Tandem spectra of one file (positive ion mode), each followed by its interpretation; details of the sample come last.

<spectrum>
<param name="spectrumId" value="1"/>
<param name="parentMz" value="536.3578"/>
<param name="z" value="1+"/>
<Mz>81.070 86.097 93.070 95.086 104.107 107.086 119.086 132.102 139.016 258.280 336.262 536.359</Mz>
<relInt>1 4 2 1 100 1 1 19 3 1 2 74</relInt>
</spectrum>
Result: [M+H]+ of C30H49NO7; probably LDGCC 20:5, CCC=CCC=CCC=CCC=CCC=CCCCC(=O)OCC(O)COC(OCC[N+](C)(C)C)C(=O)[O-] or a near isomer. A better scan would help confirm this. Observed at 9.6 min.

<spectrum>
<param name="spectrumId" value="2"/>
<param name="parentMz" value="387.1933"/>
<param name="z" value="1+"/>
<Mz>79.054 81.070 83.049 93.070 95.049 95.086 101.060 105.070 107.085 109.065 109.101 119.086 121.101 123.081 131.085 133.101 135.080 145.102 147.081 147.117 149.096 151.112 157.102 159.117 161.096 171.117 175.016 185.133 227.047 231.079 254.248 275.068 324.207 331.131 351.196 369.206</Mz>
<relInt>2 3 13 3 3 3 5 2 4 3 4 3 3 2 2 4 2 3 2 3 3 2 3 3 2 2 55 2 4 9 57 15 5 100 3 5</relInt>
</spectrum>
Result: Precursor loses C4H8 to 331.131. Assigned ions: 107.085 C8H11+, 101.060 C5H9O2+, 83.049 C5H7O+. C21H27N2O5+; most likely C21H26N2O5 as [M+H]+. No structure assigned. Observed at 9.5 min.

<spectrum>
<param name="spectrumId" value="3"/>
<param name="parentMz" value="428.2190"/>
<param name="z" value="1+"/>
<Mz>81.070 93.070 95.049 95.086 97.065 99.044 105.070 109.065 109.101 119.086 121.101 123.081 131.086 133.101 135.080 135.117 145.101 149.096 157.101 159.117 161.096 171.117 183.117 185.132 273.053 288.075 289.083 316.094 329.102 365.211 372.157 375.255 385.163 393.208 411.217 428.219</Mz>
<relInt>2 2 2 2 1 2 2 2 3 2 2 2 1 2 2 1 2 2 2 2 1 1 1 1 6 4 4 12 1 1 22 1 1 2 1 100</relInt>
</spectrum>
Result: Likely metal adduct ion. Observed at 9.6 min.

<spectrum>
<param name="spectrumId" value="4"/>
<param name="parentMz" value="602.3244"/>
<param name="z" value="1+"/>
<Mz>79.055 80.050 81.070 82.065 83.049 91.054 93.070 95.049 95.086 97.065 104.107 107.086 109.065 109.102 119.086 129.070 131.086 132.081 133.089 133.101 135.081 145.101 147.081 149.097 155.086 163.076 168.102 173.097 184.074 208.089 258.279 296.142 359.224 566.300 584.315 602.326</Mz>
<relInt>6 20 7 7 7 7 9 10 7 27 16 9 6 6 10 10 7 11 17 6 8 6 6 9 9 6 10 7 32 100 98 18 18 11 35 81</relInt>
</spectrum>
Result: Precursor loses H2O to 584.315. Candidate ion formulas, none certain: C33H49NO7P+, score 0.85. The first would be C33H48NO7P as [M+H]+. If C33H49NO7P+: fragments: 584.315 C33H47NO6P+, 258.279 C16H36NO+, 184.074 C5H15NO4P+. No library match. Observed at 9.6 min.

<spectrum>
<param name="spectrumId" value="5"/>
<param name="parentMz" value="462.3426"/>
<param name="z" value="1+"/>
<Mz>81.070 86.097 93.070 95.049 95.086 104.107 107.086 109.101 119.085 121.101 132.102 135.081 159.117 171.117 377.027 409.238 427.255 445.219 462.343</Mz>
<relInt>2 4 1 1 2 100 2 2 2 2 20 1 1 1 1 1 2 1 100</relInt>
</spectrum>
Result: Tentatively LDGCC 14:0, CCCCCCCCCCCCCC(=O)OCC(O)COC(OCC[N+](C)(C)C)C(=O)[O-] or a related isomer (C24H47NO7, [M+H]+). Observed at 9.6 min.
Possible structures for C24H47NO7 [M+H]+ (probability): LDGCC 14:0, CCCCCCCCCCCCCC(=O)OCC(O)COC(OCC[N+](C)(C)C)C(=O)[O-] (0.63) | something else (0.37)

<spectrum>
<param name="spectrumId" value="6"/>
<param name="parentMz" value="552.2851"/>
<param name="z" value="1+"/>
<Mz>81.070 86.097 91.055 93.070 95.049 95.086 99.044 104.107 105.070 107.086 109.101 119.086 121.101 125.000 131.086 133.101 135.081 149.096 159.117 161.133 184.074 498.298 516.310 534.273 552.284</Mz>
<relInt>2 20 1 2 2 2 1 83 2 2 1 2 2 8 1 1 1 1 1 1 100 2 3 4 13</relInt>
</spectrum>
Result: Small ions: 104.107 C5H14NO+, 86.097 C5H12N+. No confident formula. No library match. Observed at 9.5 min.

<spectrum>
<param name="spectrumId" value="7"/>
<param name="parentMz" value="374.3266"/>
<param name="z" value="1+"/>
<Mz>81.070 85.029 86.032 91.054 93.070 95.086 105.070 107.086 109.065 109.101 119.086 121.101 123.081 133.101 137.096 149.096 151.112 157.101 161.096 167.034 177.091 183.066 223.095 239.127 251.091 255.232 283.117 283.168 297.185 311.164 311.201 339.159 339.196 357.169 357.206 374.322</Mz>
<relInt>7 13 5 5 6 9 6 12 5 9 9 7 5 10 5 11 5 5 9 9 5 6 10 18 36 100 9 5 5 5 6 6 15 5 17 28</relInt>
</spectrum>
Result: Main product ions: 255.232 C16H31O2+, 107.086 C8H11+, 85.029 C4H5O2+. Ion formula probably C21H44NO4+. Observed at 9.6 min.
Possible structures for C21H44NO4 [M]+ (probability): bis(2-hydroxyethyl)-methyl-(2-tetradecanoyloxyethyl)azanium, CCCCCCCCCCCCCC(=O)OCC[N+](C)(CCO)CCO (0.27) | something else (0.73)

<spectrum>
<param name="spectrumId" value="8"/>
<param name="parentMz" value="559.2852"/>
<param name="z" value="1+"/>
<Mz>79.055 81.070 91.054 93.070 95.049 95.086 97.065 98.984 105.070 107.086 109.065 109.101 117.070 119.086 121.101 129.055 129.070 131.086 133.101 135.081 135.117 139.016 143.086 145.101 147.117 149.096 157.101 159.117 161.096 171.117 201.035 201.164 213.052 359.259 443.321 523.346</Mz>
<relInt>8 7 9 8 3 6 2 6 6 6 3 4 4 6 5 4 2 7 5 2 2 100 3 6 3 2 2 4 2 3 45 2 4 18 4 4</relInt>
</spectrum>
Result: Fragment formulas: 359.259 C23H35O3+, 139.016 C3H8O4P+, 91.054 C7H7+. Ion formula probably C28H48O7PS+. Observed at 9.5 min.

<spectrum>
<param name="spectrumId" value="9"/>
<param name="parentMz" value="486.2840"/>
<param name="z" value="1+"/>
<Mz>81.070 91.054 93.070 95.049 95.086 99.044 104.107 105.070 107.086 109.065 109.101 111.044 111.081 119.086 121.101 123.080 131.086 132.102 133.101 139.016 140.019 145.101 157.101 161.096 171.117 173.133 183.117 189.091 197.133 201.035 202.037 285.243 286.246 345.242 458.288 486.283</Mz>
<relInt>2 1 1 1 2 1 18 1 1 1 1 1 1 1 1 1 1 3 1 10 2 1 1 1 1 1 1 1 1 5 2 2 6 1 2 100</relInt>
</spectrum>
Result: C26H41NNaO6+; most likely C26H41NO6 as [M+Na]+. No structure assigned. Another ion of the same compound would help confirm this. Observed at 9.4 min.

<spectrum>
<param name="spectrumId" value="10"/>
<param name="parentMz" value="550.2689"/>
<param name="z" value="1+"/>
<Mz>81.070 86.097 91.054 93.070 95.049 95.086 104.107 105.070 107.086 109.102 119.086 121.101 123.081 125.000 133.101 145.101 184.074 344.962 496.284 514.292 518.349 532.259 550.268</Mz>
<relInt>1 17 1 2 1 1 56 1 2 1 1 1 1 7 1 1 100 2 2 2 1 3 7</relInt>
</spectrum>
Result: Small ions: 104.107 C5H14NO+, 86.097 C5H12N+. No confident formula. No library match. Observed at 9.4 min.

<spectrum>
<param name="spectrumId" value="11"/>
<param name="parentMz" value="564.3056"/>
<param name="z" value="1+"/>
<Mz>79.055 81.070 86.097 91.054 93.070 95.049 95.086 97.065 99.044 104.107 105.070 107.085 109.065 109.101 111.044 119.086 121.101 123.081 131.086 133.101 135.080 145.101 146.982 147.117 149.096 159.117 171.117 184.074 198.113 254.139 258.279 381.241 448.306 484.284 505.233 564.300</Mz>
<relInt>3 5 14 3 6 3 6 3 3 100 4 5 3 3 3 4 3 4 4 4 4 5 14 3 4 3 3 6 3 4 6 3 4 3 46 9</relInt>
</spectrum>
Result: Precursor loses C3H9N to 505.233. Main product ions: 505.233 C25H39NaO7P+, 146.982 C2H5NaO4P+, 104.107 C5H14NO+, 86.097 C5H12N+. Likely the lipid LPC 20:5 (C28H48NO7P, [M+Na]+). Observed at 9.6 min.

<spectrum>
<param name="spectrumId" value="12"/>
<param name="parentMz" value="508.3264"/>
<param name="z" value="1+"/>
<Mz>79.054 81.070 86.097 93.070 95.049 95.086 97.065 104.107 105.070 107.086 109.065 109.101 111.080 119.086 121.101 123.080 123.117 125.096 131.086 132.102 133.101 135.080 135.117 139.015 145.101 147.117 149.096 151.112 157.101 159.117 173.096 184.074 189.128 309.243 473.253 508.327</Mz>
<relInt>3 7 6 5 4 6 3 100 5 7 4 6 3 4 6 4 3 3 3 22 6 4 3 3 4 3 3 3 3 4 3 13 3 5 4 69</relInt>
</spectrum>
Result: Ion formula probably C28H46NO7+. The call may need more than this one scan. Observed at 9.3 min.

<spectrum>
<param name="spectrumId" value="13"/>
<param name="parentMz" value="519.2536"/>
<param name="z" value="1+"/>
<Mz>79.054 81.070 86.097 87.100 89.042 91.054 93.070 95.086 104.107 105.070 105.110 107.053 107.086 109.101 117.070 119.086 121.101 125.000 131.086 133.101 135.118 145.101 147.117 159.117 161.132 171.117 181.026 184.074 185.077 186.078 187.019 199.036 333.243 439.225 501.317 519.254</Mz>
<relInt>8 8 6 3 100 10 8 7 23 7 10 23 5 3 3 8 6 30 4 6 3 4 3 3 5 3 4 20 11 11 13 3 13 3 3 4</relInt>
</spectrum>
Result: Peaks explained: 125.000 C2H6O4P+, 107.053 C4H11OS+, 89.042 C4H9S+. Ion formula probably C25H44O7PS+. Observed at 9.4 min.

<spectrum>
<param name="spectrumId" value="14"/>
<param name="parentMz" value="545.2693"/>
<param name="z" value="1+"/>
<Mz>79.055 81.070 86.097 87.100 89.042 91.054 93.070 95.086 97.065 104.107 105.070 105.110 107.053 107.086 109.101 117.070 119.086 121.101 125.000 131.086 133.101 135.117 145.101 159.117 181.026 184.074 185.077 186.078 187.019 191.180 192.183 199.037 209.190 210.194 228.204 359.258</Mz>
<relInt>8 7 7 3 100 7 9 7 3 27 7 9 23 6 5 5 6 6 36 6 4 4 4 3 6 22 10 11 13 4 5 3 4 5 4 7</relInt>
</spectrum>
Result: Small ions: 104.107 C5H14NO+, 95.086 C7H11+, 93.070 C7H9+, 91.054 C7H7+, 79.055 C6H7+. No confident formula. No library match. Observed at 9.6 min.

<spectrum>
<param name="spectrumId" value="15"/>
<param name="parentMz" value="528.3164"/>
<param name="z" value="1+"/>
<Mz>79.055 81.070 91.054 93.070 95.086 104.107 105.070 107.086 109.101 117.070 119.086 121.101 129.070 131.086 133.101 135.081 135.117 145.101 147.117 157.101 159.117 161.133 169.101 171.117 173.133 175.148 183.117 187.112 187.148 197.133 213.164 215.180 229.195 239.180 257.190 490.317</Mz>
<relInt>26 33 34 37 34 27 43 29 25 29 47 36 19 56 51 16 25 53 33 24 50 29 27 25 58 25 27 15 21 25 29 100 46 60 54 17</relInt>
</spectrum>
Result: Fragments: 257.190 C18H25O+, 239.180 C18H23+, 215.180 C16H23+, 173.133 C13H17+, 145.101 C11H13+, 131.086 C10H11+. Ion formula probably C27H46NO9+. Observed at 9.6 min.

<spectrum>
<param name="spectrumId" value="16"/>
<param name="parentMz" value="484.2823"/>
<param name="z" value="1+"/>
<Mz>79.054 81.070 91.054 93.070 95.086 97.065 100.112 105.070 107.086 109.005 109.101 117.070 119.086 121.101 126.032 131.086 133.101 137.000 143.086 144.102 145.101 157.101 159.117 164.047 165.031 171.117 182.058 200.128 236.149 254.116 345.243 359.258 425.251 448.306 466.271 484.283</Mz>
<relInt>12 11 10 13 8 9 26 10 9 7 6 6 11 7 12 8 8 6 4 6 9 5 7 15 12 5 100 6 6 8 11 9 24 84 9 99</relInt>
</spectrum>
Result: Precursor loses HCl to 448.306. Small ions: 119.086 C9H11+, 100.112 C6H14N+, 93.070 C7H9+, 81.070 C6H9+, 79.054 C6H7+. No confident formula. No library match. Observed at 9.5 min.

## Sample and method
Source given for the study: Ocean Environmental Samples
Mass spectrometer: Q Exactive
Method: Q Exactive
Setting: ocean, CCE P2107 cruise
Dataset: 220420 CCEP2107JA EnvMetabOrbi
